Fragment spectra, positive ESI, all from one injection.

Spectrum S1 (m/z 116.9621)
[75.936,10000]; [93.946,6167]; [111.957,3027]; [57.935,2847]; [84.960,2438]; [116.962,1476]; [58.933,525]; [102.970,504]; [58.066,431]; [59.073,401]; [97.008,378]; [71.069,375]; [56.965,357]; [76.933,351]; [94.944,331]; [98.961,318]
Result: Likely inorganic or metal-containing ion. tR 17 s.

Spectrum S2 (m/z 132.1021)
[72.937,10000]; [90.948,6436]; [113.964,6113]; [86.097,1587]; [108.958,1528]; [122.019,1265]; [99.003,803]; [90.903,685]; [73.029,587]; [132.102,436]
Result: Ion formula C6H14NO2+; adduct and structure open. Much of the strong signal is not assigned to this ion. tR 23 s.

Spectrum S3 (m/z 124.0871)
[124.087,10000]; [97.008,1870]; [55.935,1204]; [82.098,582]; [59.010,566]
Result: Best ion formula, uncertain: C6H10N3+. tR 130 s.

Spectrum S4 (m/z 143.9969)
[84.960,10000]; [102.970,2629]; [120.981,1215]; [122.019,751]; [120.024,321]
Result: Likely inorganic or metal-containing ion. tR 117 s.

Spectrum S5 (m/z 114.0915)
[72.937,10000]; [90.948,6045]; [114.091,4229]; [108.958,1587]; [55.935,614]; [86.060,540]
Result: Best ion formula, uncertain: C6H12NO+. Much of the strong signal is not assigned to this ion. tR 55 s.

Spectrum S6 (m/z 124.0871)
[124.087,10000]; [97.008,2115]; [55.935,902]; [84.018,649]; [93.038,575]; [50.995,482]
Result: Best ion formula, uncertain: C6H10N3+. tR 152 s.

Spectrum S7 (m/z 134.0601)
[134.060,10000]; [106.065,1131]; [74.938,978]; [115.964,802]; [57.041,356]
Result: Ion C8H8NO+, likely [M+H]+ of C8H7NO; structure open. tR 61 s.

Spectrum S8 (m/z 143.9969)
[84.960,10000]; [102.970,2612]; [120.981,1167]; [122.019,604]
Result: Likely inorganic or metal-containing ion. tR 50 s.

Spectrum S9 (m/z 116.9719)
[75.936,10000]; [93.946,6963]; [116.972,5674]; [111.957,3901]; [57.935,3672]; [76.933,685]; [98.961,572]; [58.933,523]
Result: Likely inorganic or metal-containing ion. tR 15 s.

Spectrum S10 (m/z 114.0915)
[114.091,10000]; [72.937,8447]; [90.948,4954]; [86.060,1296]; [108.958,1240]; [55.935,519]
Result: Best ion formula, uncertain: C6H12NO+. Much of the strong signal is not assigned to this ion. tR 77 s.

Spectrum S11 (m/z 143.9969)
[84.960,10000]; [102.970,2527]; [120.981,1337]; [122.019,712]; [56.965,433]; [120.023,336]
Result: Likely inorganic or metal-containing ion. tR 94 s.

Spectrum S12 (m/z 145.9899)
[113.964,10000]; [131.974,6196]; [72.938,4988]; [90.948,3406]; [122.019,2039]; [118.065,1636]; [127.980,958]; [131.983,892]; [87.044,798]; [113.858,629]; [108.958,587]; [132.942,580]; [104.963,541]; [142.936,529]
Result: Likely inorganic or metal-containing ion. tR 21 s.

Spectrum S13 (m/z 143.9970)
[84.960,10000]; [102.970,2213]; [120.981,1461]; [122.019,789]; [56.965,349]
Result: Likely inorganic or metal-containing ion. tR 72 s.

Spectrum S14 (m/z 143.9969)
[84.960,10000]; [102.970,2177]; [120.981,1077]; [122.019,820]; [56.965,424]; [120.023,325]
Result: Likely inorganic or metal-containing ion. tR 27 s.

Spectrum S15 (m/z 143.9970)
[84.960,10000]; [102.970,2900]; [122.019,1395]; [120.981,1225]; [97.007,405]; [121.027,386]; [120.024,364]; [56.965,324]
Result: Likely inorganic or metal-containing ion. tR 161 s.

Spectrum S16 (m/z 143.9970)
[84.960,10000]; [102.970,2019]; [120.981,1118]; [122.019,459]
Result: Likely inorganic or metal-containing ion. tR 5 s.

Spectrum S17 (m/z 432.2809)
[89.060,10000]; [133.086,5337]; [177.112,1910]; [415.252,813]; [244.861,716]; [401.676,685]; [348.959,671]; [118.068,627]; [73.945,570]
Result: Likely Nonaethylene glycol, OCCOCCOCCOCCOCCOCCOCCOCCOCCO (C18H38O10, [M+NH4]+). Class: Organooxygen compounds. tR 160 s.
Ranked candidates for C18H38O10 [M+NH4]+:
- Nonaethylene glycol, OCCOCCOCCOCCOCCOCCOCCOCCOCCO 0.86
- none of these 0.14
Peak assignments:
- 415.252 C18H39O10+
- 177.112 C8H17O4+ (*CCOCCOCCOCCO)
- 133.086 C6H13O3+ (*CCOCCOCCO)
- 89.060 C4H9O2+ (*CCOCCO)

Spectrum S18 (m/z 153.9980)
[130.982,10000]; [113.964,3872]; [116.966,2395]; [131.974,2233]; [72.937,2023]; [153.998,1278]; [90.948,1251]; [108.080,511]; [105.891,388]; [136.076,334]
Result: Likely inorganic or metal-containing ion. tR 30 s.

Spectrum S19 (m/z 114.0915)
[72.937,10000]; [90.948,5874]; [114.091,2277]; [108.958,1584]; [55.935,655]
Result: Best ion formula, uncertain: C6H12NO+. Much of the strong signal is not assigned to this ion. tR 99 s.

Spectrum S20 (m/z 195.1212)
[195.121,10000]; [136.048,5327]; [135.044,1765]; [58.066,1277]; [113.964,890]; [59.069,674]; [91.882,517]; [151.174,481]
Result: Mass differences fit C3H9N to 136.048. No confident formula. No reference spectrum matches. tR 145 s.

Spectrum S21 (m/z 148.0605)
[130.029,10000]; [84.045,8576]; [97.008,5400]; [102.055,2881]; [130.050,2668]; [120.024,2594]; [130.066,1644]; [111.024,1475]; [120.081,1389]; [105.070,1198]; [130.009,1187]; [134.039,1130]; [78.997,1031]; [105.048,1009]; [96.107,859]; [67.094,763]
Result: Ion formula C5H10NO4+; adduct and structure open. A better scan would help confirm this. tR 19 s.

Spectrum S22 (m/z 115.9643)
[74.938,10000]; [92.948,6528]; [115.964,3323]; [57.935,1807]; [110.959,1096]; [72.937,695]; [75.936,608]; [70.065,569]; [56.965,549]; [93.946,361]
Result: Likely inorganic or metal-containing ion. tR 14 s.

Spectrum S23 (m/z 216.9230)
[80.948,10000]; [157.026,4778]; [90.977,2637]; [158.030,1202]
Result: Probably not a sample metabolite as such: salt cluster ion, C2H2O4ClNa4+. tR 16 s.

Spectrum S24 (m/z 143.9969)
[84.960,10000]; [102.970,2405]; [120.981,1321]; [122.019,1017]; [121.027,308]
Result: Likely inorganic or metal-containing ion. tR 139 s.

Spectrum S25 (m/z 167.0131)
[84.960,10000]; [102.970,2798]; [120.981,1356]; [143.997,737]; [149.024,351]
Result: Likely inorganic or metal-containing ion. tR 161 s.

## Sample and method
Acquired on: Q Exactive
Study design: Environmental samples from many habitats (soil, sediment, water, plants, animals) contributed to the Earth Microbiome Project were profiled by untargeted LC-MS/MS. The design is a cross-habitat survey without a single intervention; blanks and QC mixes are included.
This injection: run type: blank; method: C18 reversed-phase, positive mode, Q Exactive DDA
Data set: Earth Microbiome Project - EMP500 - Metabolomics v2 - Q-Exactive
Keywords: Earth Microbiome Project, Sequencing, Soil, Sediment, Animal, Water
